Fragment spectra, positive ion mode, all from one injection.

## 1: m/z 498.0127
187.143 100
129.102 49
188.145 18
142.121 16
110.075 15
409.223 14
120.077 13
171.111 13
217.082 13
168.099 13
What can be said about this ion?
No formula scored well. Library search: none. RT = 3.2 min

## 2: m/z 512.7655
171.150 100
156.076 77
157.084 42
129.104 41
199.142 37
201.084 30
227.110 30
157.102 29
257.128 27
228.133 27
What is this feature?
Fragments with one fitting formula: 157.102 C12H13+. No formula scored well. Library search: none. RT = 3.6 min

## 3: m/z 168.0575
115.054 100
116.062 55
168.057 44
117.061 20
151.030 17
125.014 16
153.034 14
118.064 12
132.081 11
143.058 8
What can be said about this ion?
The ion is C9H11ClN+. May be an in-source fragment. RT = 4.3 min

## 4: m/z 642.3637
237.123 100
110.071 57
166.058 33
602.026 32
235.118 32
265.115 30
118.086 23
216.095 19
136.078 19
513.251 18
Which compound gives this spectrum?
Fragments with one fitting formula: 118.086 C5H12NO2+. No formula scored well. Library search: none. RT = 4.5 min

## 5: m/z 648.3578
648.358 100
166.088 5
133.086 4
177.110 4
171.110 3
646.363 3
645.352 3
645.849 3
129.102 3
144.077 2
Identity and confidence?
Fragments with one fitting formula: 166.088 C9H12NO2+. No formula scored well. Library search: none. RT = 5.1 min

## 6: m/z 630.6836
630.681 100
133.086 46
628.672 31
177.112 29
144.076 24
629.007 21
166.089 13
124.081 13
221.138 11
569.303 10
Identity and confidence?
Fragments with one fitting formula: 144.076 C5H10N3O2+. No formula scored well. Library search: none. RT = 5.6 min

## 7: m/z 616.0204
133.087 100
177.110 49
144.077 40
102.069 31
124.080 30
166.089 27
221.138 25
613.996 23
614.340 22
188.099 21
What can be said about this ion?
Fragments with one fitting formula: 133.087 C6H13O3+. Commonly read as 133.087 (polyethylene glycol unit), though other structures fit. No formula scored well. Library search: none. RT = 5.6 min

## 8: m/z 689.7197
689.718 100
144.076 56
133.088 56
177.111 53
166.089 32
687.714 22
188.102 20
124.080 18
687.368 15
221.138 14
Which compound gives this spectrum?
Fragments with one fitting formula: 144.076 C5H10N3O2+. No formula scored well. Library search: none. RT = 5.7 min

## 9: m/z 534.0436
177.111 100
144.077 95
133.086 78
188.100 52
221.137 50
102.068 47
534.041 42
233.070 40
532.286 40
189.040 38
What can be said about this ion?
No formula scored well. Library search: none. RT = 5.7 min

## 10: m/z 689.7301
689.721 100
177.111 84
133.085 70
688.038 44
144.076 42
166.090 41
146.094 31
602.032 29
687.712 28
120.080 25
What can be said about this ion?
Fragments with one fitting formula: 144.076 C5H10N3O2+. No formula scored well. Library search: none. RT = 5.7 min

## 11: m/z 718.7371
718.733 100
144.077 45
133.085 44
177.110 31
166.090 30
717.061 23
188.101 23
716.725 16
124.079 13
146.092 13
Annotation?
Fragments with one fitting formula: 146.092 C5H12N3O2+. No formula scored well. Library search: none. RT = 5.7 min

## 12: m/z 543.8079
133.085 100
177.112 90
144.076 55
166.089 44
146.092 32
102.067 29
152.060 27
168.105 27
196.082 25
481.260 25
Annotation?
Fragments with one fitting formula: 146.092 C5H12N3O2+, 144.076 C5H10N3O2+. No formula scored well. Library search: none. RT = 5.7 min

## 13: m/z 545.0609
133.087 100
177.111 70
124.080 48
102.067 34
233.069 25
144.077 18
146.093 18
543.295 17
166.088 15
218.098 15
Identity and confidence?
Fragments with one fitting formula: 166.088 C9H12NO2+, 133.087 C6H13O3+. Commonly read as 133.087 (polyethylene glycol unit), though other structures fit. No formula scored well. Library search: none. RT = 5.8 min

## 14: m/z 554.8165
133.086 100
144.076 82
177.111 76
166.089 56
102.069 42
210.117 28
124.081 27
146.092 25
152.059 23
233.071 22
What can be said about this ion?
Fragments with one fitting formula: 144.076 C5H10N3O2+. No formula scored well. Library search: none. RT = 5.8 min

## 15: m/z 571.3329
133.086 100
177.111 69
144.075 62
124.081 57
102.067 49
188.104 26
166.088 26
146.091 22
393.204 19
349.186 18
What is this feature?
Fragments with one fitting formula: 166.088 C9H12NO2+. No formula scored well. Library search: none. RT = 5.8 min

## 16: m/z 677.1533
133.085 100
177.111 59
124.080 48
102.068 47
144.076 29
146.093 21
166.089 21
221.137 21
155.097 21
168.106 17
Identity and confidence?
No formula scored well. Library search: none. RT = 6.0 min

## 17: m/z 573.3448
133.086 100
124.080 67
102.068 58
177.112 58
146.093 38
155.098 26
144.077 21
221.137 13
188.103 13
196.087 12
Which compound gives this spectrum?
No formula scored well. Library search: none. RT = 6.4 min

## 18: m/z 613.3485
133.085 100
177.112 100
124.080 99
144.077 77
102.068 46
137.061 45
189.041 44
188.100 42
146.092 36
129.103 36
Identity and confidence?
Fragments with one fitting formula: 137.061 C8H9O2+, 129.103 C6H13N2O+. No formula scored well. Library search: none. RT = 6.7 min

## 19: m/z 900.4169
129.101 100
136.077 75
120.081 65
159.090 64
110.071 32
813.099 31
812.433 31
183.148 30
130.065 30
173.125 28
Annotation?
Fragments with one fitting formula: 136.077 C8H10NO+, 130.065 C9H8N+, 120.081 C8H10N+. Commonly read as 136.077 (tyrosine immonium), 130.065 (indole methylene), 120.081 (phenylalanine immonium), though other structures fit. No formula scored well. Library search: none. RT = 6.8 min

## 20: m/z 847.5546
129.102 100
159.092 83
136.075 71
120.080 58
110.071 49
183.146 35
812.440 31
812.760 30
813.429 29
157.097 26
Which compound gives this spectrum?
Fragments with one fitting formula: 159.092 C10H11N2+. Commonly read as 159.092 (tryptophan immonium), though other structures fit. No formula scored well. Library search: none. RT = 6.8 min

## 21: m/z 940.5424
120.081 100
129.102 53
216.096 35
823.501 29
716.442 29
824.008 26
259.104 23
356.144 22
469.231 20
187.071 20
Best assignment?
Fragments with one fitting formula: 120.081 C8H10N+. Commonly read as 120.081 (phenylalanine immonium), though other structures fit. No formula scored well. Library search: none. RT = 6.8 min

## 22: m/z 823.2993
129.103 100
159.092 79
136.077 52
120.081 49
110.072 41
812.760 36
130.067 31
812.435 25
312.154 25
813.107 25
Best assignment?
Fragments with one fitting formula: 136.077 C8H10NO+, 120.081 C8H10N+. Commonly read as 136.077 (tyrosine immonium), 120.081 (phenylalanine immonium), though other structures fit. No formula scored well. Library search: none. RT = 6.8 min

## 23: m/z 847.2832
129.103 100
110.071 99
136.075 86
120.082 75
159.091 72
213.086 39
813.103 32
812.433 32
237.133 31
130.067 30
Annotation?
Fragments with one fitting formula: 129.103 C6H13N2O+, 120.082 C8H10N+. Commonly read as 120.082 (phenylalanine immonium), though other structures fit. No formula scored well. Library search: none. RT = 6.8 min

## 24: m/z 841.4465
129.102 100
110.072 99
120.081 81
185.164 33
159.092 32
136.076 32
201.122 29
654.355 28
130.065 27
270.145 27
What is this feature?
Fragments with one fitting formula: 159.092 C10H11N2+, 130.065 C9H8N+, 120.081 C8H10N+. Commonly read as 159.092 (tryptophan immonium), 130.065 (indole methylene), 120.081 (phenylalanine immonium), though other structures fit. No formula scored well. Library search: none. RT = 6.9 min

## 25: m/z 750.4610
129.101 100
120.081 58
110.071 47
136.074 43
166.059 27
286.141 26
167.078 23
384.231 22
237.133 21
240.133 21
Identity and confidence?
Fragments with one fitting formula: 120.081 C8H10N+. Commonly read as 120.081 (phenylalanine immonium), though other structures fit. No formula scored well. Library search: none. RT = 7.0 min

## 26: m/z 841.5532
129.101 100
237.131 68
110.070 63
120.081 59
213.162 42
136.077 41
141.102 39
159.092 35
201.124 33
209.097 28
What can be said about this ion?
Fragments with one fitting formula: 136.077 C8H10NO+, 120.081 C8H10N+. Commonly read as 136.077 (tyrosine immonium), 120.081 (phenylalanine immonium), though other structures fit. No formula scored well. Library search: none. RT = 7.0 min

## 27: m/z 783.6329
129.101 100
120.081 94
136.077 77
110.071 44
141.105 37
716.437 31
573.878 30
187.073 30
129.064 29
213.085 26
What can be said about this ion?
Fragments with one fitting formula: 136.077 C8H10NO+, 120.081 C8H10N+. Commonly read as 136.077 (tyrosine immonium), 120.081 (phenylalanine immonium), though other structures fit. No formula scored well. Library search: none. RT = 7.0 min

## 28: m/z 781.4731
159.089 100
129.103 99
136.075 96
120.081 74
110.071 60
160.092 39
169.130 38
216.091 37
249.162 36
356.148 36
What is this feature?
Fragments with one fitting formula: 120.081 C8H10N+. Commonly read as 120.081 (phenylalanine immonium), though other structures fit. No formula scored well. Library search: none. RT = 7.1 min

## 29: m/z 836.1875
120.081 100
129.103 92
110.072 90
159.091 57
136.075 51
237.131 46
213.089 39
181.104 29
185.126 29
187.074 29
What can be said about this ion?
Fragments with one fitting formula: 120.081 C8H10N+. Commonly read as 120.081 (phenylalanine immonium), though other structures fit. No formula scored well. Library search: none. RT = 7.1 min

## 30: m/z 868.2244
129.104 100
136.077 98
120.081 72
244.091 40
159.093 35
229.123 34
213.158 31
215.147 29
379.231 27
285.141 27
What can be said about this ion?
Fragments with one fitting formula: 129.104 C6H13N2O+, 120.081 C8H10N+. Commonly read as 120.081 (phenylalanine immonium), though other structures fit. No formula scored well. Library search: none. RT = 7.5 min

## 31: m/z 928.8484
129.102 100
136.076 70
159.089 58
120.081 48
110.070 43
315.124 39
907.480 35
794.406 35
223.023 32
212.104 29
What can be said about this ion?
Fragments with one fitting formula: 120.081 C8H10N+. Commonly read as 120.081 (phenylalanine immonium), though other structures fit. No formula scored well. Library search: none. RT = 7.6 min

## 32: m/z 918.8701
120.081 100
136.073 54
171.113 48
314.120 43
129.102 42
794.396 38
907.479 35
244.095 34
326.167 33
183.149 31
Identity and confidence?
Fragments with one fitting formula: 120.081 C8H10N+. Commonly read as 120.081 (phenylalanine immonium), though other structures fit. No formula scored well. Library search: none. RT = 7.6 min

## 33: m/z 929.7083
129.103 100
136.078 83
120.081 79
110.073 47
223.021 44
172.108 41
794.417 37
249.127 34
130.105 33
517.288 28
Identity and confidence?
Fragments with one fitting formula: 129.103 C6H13N2O+, 120.081 C8H10N+. Commonly read as 120.081 (phenylalanine immonium), though other structures fit. No formula scored well. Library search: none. RT = 7.7 min

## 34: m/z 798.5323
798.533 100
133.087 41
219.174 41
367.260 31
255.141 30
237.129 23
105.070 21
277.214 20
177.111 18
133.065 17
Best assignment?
Fragments with one fitting formula: 105.070 C8H9+. No formula scored well. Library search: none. RT = 10.7 min

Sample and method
Sample origin: Homo sapiens
Mass spectrometer: maXis
Study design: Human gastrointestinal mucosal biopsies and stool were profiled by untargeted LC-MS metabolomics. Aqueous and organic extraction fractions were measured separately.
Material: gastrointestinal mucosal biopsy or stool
Method: aqueous extract, maXis
Study: Human dataset
Keywords: Human, Gastrointestinal tract
